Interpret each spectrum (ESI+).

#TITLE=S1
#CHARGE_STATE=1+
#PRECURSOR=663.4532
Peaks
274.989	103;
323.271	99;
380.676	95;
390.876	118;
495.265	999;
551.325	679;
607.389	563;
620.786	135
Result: Likely Tris(2,4-di-tert-butylphenyl)phosphate, CC(C)(C)c1ccc(OP(=O)(Oc2ccc(C(C)(C)C)cc2C(C)(C)C)Oc2ccc(C(C)(C)C)cc2C(C)(C)C)c(C(C)(C)C)c1 (C42H63O4P, [M+H]+). Class: Organic phosphoric acids and derivatives.
Assigned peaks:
  323.271 C17H40O3P+
  495.265 C30H40O4P+
  607.389 C38H56O4P+
Possible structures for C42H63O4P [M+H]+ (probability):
  Tris(2,4-di-tert-butylphenyl)phosphate, CC(C)(C)c1ccc(OP(=O)(Oc2ccc(C(C)(C)C)cc2C(C)(C)C)Oc2ccc(C(C)(C)C)cc2C(C)(C)C)c(C(C)(C)C)c1: 77%
  tris(3,5-ditert-butylphenyl) phosphate, CC(C)(C)c1cc(OP(=O)(Oc2cc(C(C)(C)C)cc(C(C)(C)C)c2)Oc2cc(C(C)(C)C)cc(C(C)(C)C)c2)cc(C(C)(C)C)c1: 4%
  something else: 19%

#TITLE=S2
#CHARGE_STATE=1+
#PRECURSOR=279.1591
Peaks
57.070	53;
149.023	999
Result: Likely formula C16H22O4 ([M+H]+, ion C16H23O4+). Class: Benzene and substituted derivatives.
Assigned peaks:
  57.070 C4H9+
  149.023 C8H5O3+
Possible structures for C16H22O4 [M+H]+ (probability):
  Dibutyl phthalate, CCCCOC(=O)c1ccccc1C(=O)OCCCC: 47%
  Octyl hydrogen phthalate, CCCCCCCCOC(=O)c1ccccc1C(=O)O: 10%
  Diisobutyl phthalate, CC(C)COC(=O)c1ccccc1C(=O)OCC(C)C: 6%
  Butyl isobutyl phthalate, CCCCOC(=O)c1ccccc1C(=O)OCC(C)C: 5%
  something else: 32%

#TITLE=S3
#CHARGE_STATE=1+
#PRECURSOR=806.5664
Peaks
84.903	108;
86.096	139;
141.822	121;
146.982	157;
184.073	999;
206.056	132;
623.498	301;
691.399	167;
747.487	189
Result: Likely formula C46H80NO8P ([M+H]+, ion C46H81NO8P+). Class: Glycerophospholipids.
Assigned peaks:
  86.096 C5H12N+
  184.073 C5H15NO4P+

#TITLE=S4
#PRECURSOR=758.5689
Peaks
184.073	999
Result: A weak lead: PC 34:2, C42H80NO8P, [M+H]+.
Assigned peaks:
  184.073 C5H15NO4P+

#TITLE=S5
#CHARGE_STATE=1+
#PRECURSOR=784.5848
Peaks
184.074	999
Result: Probably PC 36:3, C44H82NO8P, as [M+H]+.
Assigned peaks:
  184.074 C5H15NO4P+

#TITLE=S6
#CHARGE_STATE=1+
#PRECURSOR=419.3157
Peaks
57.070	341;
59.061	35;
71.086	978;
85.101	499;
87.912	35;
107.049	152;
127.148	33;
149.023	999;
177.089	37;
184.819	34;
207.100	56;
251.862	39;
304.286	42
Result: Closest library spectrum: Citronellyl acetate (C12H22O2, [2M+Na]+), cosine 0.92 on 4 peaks; too weak to name it. Candidate ion formulas, none certain: C26H43O4+, score 0.89. Under C26H43O4+: assigned ions: 149.023 C8H5O3+, 107.049 C7H7O+, 85.101 C6H13+, 71.086 C5H11+, 57.070 C4H9+.

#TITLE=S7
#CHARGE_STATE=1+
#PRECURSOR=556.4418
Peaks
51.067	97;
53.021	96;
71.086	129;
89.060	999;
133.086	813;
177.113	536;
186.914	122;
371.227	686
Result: Likely Octaethylene glycol monododecyl ether, CCCCCCCCCCCCOCCOCCOCCOCCOCCOCCOCCOCCO or a close isomer (C28H58O9, [M+NH4]+). Class: Organooxygen compounds.
Assigned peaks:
  71.086 C5H11+
  89.060 C4H9O2+
  133.086 C6H13O3+
  177.113 C8H17O4+
  371.227 C16H35O9+
Possible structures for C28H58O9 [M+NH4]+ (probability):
  Octaethylene glycol monododecyl ether, CCCCCCCCCCCCOCCOCCOCCOCCOCCOCCOCCOCCO: 74%
  something else: 26%

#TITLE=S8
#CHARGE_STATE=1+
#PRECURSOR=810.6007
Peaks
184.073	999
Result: Likely formula C46H84NO8P ([M+H]+, ion C46H85NO8P+).
Assigned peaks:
  184.073 C5H15NO4P+

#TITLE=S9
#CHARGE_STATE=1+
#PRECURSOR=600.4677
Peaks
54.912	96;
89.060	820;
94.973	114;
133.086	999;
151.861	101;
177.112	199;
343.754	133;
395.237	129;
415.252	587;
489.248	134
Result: Tentatively Polidocanol, CCCCCCCCCCCCOCCOCCOCCOCCOCCOCCOCCOCCOCCO or a related isomer (C30H62O10, [M+NH4]+). Class: Organooxygen compounds. This scan alone may not settle the call.
Assigned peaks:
  89.060 C4H9O2+
  133.086 C6H13O3+
  177.112 C8H17O4+
Possible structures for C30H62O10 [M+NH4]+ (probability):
  Polidocanol, CCCCCCCCCCCCOCCOCCOCCOCCOCCOCCOCCOCCOCCO: 65%
  something else: 35%

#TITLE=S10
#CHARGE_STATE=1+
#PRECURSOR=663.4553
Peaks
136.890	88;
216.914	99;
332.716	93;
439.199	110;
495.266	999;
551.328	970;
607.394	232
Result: Likely Tris(2,4-di-tert-butylphenyl)phosphate, CC(C)(C)c1ccc(OP(=O)(Oc2ccc(C(C)(C)C)cc2C(C)(C)C)Oc2ccc(C(C)(C)C)cc2C(C)(C)C)c(C(C)(C)C)c1 (C42H63O4P, [M+H]+). Class: Organic phosphoric acids and derivatives.
Assigned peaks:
  495.266 C30H40O4P+
  551.328 C34H48O4P+
  607.394 C38H56O4P+
Possible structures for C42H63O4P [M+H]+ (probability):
  Tris(2,4-di-tert-butylphenyl)phosphate, CC(C)(C)c1ccc(OP(=O)(Oc2ccc(C(C)(C)C)cc2C(C)(C)C)Oc2ccc(C(C)(C)C)cc2C(C)(C)C)c(C(C)(C)C)c1: 80%
  tris(3,5-ditert-butylphenyl) phosphate, CC(C)(C)c1cc(OP(=O)(Oc2cc(C(C)(C)C)cc(C(C)(C)C)c2)Oc2cc(C(C)(C)C)cc(C(C)(C)C)c2)cc(C(C)(C)C)c1: 4%
  something else: 16%

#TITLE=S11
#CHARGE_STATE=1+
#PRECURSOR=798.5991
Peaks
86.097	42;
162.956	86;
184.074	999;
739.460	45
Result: Best ion formula, uncertain: C45H85NO8P+. Class: Glycerophospholipids. This scan alone may not settle the call.
Assigned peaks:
  86.097 C5H12N+
  184.074 C5H15NO4P+

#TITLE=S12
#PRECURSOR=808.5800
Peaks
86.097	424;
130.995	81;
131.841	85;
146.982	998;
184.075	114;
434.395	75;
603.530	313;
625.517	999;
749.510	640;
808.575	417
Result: Likely formula C44H84NO8P ([M+Na]+, ion C44H84NNaO8P+). Class: Glycerophospholipids.
Assigned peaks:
  86.097 C5H12N+
  130.995 C2H4NaO5+
  146.982 C2H5NaO4P+
  603.530 C37H72NaO4+
  749.510 C41H75NaO8P+
  808.575 C44H84NNaO8P+ (precursor)

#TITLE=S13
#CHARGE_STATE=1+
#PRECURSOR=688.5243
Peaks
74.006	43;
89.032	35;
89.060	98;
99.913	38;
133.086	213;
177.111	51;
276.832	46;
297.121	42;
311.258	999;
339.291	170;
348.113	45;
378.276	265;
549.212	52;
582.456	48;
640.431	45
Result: Small ions: 133.086 C6H13O3+, 89.060 C4H9O2+. Commonly read as 133.086 (polyethylene glycol unit), though other structures fit.

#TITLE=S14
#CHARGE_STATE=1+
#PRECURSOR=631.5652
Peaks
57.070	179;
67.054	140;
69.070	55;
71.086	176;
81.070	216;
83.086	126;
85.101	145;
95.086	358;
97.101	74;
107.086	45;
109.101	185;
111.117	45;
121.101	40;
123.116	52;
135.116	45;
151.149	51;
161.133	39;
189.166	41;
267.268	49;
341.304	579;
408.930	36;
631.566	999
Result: Best ion formula, uncertain: C41H75O4+.
Assigned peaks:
  57.070 C4H9+
  67.054 C5H7+
  69.070 C5H9+
  71.086 C5H11+
  81.070 C6H9+
  83.086 C6H11+
  85.101 C6H13+
  95.086 C7H11+
  97.101 C7H13+
  107.086 C8H11+
  109.101 C8H13+
  111.117 C8H15+
  121.101 C9H13+
  123.116 C9H15+
  135.116 C10H15+
  151.149 C11H19+
  161.133 C12H17+
  267.268 C18H35O+
  341.304 C21H41O3+
  631.566 C41H75O4+ (precursor)

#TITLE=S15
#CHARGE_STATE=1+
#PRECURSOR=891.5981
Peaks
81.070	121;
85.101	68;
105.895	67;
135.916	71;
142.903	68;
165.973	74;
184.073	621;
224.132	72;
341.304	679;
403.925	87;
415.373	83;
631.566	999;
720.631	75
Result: Small ions: 85.101 C6H13+, 81.070 C6H9+.

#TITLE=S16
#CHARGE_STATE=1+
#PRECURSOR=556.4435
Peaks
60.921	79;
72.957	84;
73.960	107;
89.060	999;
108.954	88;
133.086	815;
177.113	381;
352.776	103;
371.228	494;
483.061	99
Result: Likely Octaethylene glycol monododecyl ether, CCCCCCCCCCCCOCCOCCOCCOCCOCCOCCOCCOCCO or a close isomer (C28H58O9, [M+NH4]+). Class: Organooxygen compounds.
Assigned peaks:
  89.060 C4H9O2+
  133.086 C6H13O3+
  177.113 C8H17O4+
  371.228 C16H35O9+
Possible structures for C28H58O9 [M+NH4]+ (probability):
  Octaethylene glycol monododecyl ether, CCCCCCCCCCCCOCCOCCOCCOCCOCCOCCOCCOCCO: 74%
  something else: 26%

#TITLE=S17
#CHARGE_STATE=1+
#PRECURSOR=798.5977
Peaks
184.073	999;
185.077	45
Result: Best ion formula, uncertain: C43H86NNaO8P+.

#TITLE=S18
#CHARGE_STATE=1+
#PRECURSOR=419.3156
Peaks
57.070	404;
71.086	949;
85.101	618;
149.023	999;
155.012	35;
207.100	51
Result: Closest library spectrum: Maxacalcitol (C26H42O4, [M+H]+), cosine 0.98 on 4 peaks; too weak to name it. Candidate ion formulas, none certain: C26H43O4+, score 0.89. Under C26H43O4+: main product ions: 149.023 C8H5O3+, 85.101 C6H13+, 71.086 C5H11+, 57.070 C4H9+.

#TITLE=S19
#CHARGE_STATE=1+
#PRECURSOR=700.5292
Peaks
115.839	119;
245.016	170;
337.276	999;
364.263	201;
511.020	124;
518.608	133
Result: Best ion formula, uncertain: C39H75NO7P+. Class: Glycerophospholipids.
Assigned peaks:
  337.276 C24H35N+•

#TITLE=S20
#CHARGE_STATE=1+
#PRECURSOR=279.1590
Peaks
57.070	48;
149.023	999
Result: Tentatively Dibutyl phthalate, CCCCOC(=O)c1ccccc1C(=O)OCCCC or a related isomer (C16H22O4, [M+H]+). Class: Benzene and substituted derivatives.
Assigned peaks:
  57.070 C4H9+
  149.023 C8H5O3+
Possible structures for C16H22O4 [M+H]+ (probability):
  Dibutyl phthalate, CCCCOC(=O)c1ccccc1C(=O)OCCCC: 41%
  Butyl isobutyl phthalate, CCCCOC(=O)c1ccccc1C(=O)OCC(C)C: 8%
  Octyl hydrogen phthalate, CCCCCCCCOC(=O)c1ccccc1C(=O)O: 5%
  Diisobutyl phthalate, CC(C)COC(=O)c1ccccc1C(=O)OCC(C)C: 4%
  something else: 42%

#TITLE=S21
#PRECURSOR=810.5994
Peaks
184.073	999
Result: Likely formula C46H84NO8P ([M+H]+, ion C46H85NO8P+).
Assigned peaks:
  184.073 C5H15NO4P+

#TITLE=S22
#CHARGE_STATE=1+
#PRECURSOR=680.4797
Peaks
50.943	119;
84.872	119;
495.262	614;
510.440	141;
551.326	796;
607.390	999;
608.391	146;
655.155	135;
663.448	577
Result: Best ion formula, uncertain: C42H67NO4P+. This ion alone may not settle the call.

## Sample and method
Sample origin: Homo sapiens
MS platform: Thermo Q Exactive Orbitrap
This injection: genotype: THEM6 knockout 1 (CRISPR); material: prostate cancer cells; strain: 22Rv1; extract: butanol-methanol 1:1; chromatography: Reversed phase; Acquity CSH C18 (100 x 2.1mm, 1.7um); condition: 22rv1_T6_KO1
Study: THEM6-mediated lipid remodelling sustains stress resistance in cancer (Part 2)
